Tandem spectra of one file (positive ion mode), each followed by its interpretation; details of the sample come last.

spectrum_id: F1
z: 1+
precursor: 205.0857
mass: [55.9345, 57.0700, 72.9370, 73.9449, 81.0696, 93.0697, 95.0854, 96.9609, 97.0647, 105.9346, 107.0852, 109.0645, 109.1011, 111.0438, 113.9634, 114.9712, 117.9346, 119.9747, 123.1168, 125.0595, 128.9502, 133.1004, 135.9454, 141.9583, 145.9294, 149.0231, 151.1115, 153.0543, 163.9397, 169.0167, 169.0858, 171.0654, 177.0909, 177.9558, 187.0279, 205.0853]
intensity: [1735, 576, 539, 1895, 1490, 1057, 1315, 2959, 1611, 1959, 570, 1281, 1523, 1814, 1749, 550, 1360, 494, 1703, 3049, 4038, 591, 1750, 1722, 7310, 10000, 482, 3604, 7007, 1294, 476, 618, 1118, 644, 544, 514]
The ion is C12H13O3+. A better scan would help confirm this. Some main peaks are unassigned, so the spectrum may be mixed. It comes off at 195 s.

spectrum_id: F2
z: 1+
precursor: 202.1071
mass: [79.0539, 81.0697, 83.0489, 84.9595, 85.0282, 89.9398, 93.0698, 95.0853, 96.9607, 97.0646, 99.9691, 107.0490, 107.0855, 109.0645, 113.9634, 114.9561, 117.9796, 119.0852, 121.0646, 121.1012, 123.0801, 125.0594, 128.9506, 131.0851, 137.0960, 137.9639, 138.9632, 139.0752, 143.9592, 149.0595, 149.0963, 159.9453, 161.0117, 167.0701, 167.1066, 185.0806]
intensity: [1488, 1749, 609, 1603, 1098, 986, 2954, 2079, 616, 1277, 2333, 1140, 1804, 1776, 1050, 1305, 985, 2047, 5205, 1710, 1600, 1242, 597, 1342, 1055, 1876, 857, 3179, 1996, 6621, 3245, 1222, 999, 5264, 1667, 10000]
label: ["C6H7+ (loss of C3H9NO4)", "C6H9+ (loss of C3H7NO4)", "C5H7O+ (loss of C4H9NO3)", null, "C4H5O2+ (loss of C5H11NO2)", null, "C7H9+ (loss of C2H7NO4)", "C7H11+ (loss of C2H5NO4)", null, "C6H9O+ (loss of C3H7NO3)", null, "C7H7O+ (loss of C2H9NO3)", "C8H11+ (loss of CH5NO4)", "C7H9O+ (loss of C2H7NO3)", null, null, null, null, "C8H9O+ (loss of CH7NO3)", null, "C8H11O+ (loss of CH5NO3)", "C7H9O2+ (loss of C2H7NO2)", null, null, null, null, null, "C8H11O2+ (loss of CH5NO2)", null, "C9H9O2+ (loss of 2 H2O + NH3)", null, null, null, "C9H11O3+ (loss of H2O + NH3)", null, "C9H13O4+ (loss of NH3)"]
Best ion formula, uncertain: C9H16NO4+. This spectrum alone may not be enough to confirm it. It comes off at 196 s.
Possible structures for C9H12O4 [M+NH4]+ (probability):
O=C1CCC(CC2CCC(=O)O2)O1 (in silico): 0.11
something else: 0.89

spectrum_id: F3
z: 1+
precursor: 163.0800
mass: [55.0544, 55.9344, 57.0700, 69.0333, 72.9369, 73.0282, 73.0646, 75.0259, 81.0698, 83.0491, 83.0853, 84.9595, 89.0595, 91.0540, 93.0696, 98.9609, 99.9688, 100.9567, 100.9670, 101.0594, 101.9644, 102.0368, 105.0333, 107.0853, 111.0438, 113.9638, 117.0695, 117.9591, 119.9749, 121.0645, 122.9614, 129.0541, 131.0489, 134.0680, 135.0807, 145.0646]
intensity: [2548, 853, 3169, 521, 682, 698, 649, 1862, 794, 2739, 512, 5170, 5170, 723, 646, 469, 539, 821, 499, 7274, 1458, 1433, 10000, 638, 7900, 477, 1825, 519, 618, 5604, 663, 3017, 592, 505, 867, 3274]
Fragments with one fitting formula: 101.0594 C5H9O2+, 89.0595 C4H9O2+, 83.0853 C6H11+, 73.0646 C4H9O+, 73.0282 C3H5O2+, 57.0700 C4H9+, 55.0544 C4H7+. Often a marker: 89.0595 (polyethylene glycol unit); isomers are possible. It comes off at 195 s.

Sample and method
Organisms in the study include: Bacteria, Fungi
Acquired on: Q Exactive Plus
Study design: Thirty wood species were naturally inoculated, wetted and held at high humidity to study how wood extractive chemistry relates to microbial growth. Wood shavings and surface swab extracts were profiled by reverse phase LC-MS/MS.
Material: wood shavings extract
Extract: 50% methanol soak
Method: reverse phase LC-MS/MS, Q Exactive Plus
Title: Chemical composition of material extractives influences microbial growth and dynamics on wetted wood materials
Keywords: metabolomics, built environment, wood
